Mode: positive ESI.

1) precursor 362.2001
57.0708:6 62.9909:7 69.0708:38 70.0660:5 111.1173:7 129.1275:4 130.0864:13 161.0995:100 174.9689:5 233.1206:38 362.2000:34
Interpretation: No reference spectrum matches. No confident formula. Small ions: 130.0864 C6H12NO2+, 111.1173 C8H15+. Collision energy 27.5.

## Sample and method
Species named by the depositors: Selaginella moellendorffii
Mass spectrometer: Q Exactive
Project: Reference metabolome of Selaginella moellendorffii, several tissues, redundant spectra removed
